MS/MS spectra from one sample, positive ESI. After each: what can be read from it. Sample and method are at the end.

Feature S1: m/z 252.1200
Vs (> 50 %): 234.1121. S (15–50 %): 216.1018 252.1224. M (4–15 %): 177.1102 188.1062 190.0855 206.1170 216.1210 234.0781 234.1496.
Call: C13H18NO4+; most likely C13H17NO4 as [M+H]+. No structure assigned. Confidence 0.71. Elutes at 166 s.
Peak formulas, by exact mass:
- 188.1062 C12H14NO+ (CH2O2 + H2O lost)
- 190.0855 C11H12NO2+ (C2H6O2 lost)
- 206.1170 C12H16NO2+ (CH2O2 lost)
- 216.1018 C13H14NO2+ (2 H2O lost)
- 234.1121 C13H16NO3+ (H2O lost)
- 252.1224 C13H18NO4+ precursor

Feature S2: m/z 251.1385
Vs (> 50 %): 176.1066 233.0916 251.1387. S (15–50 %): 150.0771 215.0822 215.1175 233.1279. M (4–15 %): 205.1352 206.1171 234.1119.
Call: C13H19N2O3+; most likely C13H18N2O3 as [M+H]+. No structure assigned. Confidence 0.78. Elutes at 167 s.
Peak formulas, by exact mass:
- 176.1066 C11H14NO+ (C2H5NO2 lost)
- 206.1171 C12H16NO2+ (CH3NO lost)
- 215.1175 C13H15N2O+ (2 H2O lost)
- 233.1279 C13H17N2O2+ (H2O lost)
- 234.1119 C13H16NO3+ (NH3 lost)
- 251.1387 C13H19N2O3+ precursor

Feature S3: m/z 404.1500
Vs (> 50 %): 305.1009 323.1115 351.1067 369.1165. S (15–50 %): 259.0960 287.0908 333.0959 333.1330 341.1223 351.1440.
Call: Reads as metal adduct ion. Confidence 0.74. Elutes at 167 s.

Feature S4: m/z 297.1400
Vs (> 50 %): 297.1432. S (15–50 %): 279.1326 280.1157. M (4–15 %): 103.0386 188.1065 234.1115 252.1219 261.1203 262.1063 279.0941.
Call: Low-mass fragments fit 103.0386 C4H7O3+. Elutes at 168 s.

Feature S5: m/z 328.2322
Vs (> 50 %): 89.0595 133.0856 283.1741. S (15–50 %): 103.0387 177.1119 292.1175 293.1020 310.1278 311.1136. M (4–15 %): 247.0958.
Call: C14H34NO7+; most likely C14H30O7 as [M+NH4]+. No structure assigned. Likely class: Organooxygen compounds. A better scan would help confirm this. Confidence 0.87. Elutes at 171 s.
Peak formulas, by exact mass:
- 89.0595 C4H9O2+
- 103.0387 C4H7O3+
- 177.1119 C8H17O4+ (C6H17NO3 lost)
- 283.1741 C12H27O7+ (C2H7N lost)

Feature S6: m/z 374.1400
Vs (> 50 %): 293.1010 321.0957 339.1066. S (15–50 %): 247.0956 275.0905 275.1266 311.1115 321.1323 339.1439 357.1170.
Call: Likely calcium adduct ion: CaC16H29NO4Cl+. Confidence 0.71. Elutes at 174 s.

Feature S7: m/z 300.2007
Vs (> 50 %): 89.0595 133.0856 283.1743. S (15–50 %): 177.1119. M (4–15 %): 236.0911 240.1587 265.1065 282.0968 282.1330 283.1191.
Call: Best ion formula, uncertain: C12H30NO7+. Another ion of the same compound would help confirm this. Confidence 0.68. Elutes at 174 s.
Peak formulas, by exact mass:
- 89.0595 C4H9O2+
- 283.1743 C12H27O7+ (NH3 lost)

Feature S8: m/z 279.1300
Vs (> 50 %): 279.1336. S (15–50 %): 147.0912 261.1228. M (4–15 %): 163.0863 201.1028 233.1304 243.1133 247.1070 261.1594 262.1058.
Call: Unassigned. Elutes at 174 s.

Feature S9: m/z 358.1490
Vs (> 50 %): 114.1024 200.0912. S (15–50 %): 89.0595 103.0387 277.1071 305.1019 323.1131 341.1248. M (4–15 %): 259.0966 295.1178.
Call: The ion is C16H24NO8+. Confidence 1.00. Elutes at 175 s.
Peak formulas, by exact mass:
- 89.0595 C4H9O2+
- 103.0387 C4H7O3+
- 200.0912 C9H14NO4+ (C7H10O4 lost)
- 259.0966 C15H15O4+ (CH9NO4 lost)
- 277.1071 C15H17O5+ (CH7NO3 lost)
- 295.1178 C15H19O6+ (CH5NO2 lost)
- 305.1019 C16H17O6+ (2 H2O + NH3 lost)
- 323.1131 C16H19O7+ (H2O + NH3 lost)

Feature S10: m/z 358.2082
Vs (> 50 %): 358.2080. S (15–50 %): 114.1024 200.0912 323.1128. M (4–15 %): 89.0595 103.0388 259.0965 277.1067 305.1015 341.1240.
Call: [M+H]+ of C15H27N5O5; a weak lead is CC(C)CC(NC(=O)C1OC1C(=O)O)C(=O)NCCCCNC(=N)N or something close to it. Confidence 0.66. Elutes at 176 s.
Structure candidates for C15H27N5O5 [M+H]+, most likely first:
- CC(C)CC(NC(=O)C1OC1C(=O)O)C(=O)NCCCCNC(=N)N, p=13%
- other, p=87%
Peak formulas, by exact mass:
- 89.0595 C4H9O2+
- 103.0388 C4H7O3+
- 114.1024 C5H12N3+
- 200.0912 C9H14NO4+ (C6H14N4O lost)
- 358.2080 C15H28N5O5+ precursor

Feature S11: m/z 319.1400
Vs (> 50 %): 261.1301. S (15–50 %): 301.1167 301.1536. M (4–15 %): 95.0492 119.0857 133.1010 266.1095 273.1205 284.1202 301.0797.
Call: Low-mass fragments fit 119.0857 C9H11+, 95.0492 C6H7O+. Elutes at 177 s.

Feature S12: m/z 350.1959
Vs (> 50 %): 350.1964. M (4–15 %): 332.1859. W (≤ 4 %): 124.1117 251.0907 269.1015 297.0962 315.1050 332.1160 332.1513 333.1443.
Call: Best ion formula, uncertain: C19H28NO5+. Confidence 0.85. Elutes at 178 s.
Peak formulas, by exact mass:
- 124.1117 C8H14N+
- 251.0907 C13H15O5+ (C6H13N lost)
- 332.1859 C19H26NO4+ (H2O lost)
- 350.1964 C19H28NO5+ precursor

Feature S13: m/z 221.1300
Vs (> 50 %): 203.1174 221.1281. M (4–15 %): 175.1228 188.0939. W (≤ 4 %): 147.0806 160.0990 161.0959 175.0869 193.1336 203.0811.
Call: C12H17N2O2+; most likely C12H16N2O2 as [M+H]+. No structure assigned. Confidence 0.80. Elutes at 179 s.
Peak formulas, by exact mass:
- 175.1228 C11H15N2+ (CH2O2 lost)
- 203.1174 C12H15N2O+ (H2O lost)
- 221.1281 C12H17N2O2+ precursor

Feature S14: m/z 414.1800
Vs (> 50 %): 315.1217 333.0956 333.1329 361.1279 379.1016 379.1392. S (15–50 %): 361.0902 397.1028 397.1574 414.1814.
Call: Reads as metal adduct ion. Confidence 0.75. Elutes at 181 s.

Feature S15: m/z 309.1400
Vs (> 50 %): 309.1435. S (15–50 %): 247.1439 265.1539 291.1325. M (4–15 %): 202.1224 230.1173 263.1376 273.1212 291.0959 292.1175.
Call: Reads as metal adduct ion. Confidence 0.69. Elutes at 185 s.

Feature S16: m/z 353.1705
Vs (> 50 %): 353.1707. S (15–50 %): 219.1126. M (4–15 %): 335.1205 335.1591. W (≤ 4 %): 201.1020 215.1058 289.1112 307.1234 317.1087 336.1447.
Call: Precursor loses NH3 to 336.1447, H2O to 335.1591. Elutes at 185 s.

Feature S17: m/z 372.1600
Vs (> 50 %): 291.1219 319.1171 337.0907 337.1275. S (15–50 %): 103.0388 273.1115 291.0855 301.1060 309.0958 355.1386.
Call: Reads as metal adduct ion. Confidence 0.70. Elutes at 186 s.

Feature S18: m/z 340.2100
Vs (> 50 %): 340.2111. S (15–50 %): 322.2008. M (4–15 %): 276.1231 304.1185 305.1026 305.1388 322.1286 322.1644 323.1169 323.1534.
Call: Not annotated. Elutes at 187 s.

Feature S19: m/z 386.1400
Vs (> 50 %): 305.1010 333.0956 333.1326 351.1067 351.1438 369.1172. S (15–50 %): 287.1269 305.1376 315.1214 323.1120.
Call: No annotation. Elutes at 189 s.

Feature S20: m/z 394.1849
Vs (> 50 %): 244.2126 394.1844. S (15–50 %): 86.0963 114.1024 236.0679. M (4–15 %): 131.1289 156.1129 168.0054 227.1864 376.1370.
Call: Low-mass fragments fit 156.1129 C7H14N3O+, 131.1289 C5H15N4+, 114.1024 C5H12N3+, 86.0963 C5H12N+. Possible markers: 86.0963 (leucine or isoleucine immonium). Elutes at 190 s.

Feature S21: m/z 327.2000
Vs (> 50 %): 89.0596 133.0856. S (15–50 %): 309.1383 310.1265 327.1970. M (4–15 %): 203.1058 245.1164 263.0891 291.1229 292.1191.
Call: [M+H]+ of C14H30O8; a weak lead is heptaethylene glycol, OCCOCCOCCOCCOCCOCCOCCO or something close to it. Confidence 0.68. Elutes at 192 s.
Structure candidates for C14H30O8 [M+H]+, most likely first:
- heptaethylene glycol, OCCOCCOCCOCCOCCOCCOCCO, p=14%
- other, p=86%
Peak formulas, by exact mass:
- 89.0596 C4H9O2+
- 327.1970 C14H31O8+ precursor

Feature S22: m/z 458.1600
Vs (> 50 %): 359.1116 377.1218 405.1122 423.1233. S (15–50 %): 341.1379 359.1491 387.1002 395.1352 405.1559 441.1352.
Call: Reads as metal adduct ion. Confidence 0.59. Elutes at 192 s.

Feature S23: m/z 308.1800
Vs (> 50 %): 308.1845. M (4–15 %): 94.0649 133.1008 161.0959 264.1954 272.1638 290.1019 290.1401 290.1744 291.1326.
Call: Low-mass fragments fit 94.0649 C6H8N+. Elutes at 194 s.

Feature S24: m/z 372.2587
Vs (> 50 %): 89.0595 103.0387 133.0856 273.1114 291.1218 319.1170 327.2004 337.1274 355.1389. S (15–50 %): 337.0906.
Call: Best ion formula, uncertain: C16H38NO8+. A better scan would help confirm this. Much of the strong signal is not assigned to this ion. Elutes at 195 s.

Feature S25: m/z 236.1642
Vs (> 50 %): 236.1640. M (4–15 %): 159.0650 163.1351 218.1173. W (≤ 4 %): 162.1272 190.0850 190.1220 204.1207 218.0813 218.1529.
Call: Best ion formula, uncertain: C14H22NO2+. Elutes at 195 s.

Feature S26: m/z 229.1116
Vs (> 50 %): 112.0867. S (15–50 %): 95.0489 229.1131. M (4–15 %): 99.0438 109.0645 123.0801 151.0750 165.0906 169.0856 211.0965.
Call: Low-mass fragments fit 123.0801 C8H11O+, 112.0867 C5H10N3+, 109.0645 C7H9O+, 95.0489 C6H7O+. Elutes at 196 s.

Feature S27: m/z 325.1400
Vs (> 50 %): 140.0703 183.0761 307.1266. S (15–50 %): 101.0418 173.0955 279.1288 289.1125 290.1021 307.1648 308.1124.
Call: Best ion formula, uncertain: C15H21N2O6+. A better scan would help confirm this. Confidence 0.87. Elutes at 199 s.
Peak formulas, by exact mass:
- 140.0703 C7H10NO2+ (C8H11NO4 lost)
- 173.0955 C12H13O+ (C3H8N2O5 lost)
- 183.0761 C8H11N2O3+ (C7H10O3 lost)
- 290.1021 C15H16NO5+ (H2O + NH3 lost)
- 308.1124 C15H18NO6+ (NH3 lost)

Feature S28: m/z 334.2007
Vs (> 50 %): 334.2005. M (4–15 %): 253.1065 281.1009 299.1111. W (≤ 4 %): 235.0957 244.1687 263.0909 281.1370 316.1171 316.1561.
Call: Best ion formula, uncertain: C19H28NO4+. A better scan would help confirm this. Confidence 0.86. Elutes at 199 s.
Peak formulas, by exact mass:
- 235.0957 C13H15O4+ (C6H13N lost)
- 244.1687 C16H22NO+ (C3H6O3 lost)
- 334.2005 C19H28NO4+ precursor

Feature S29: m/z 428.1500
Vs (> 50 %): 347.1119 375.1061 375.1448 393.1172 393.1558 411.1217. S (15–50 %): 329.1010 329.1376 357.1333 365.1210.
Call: Unassigned. Elutes at 201 s.

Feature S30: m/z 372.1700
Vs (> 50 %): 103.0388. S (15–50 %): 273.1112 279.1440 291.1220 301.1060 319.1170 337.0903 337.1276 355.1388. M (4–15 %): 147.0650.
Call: Reads as metal adduct ion. A better scan would help confirm this. Confidence 0.76. Elutes at 202 s.
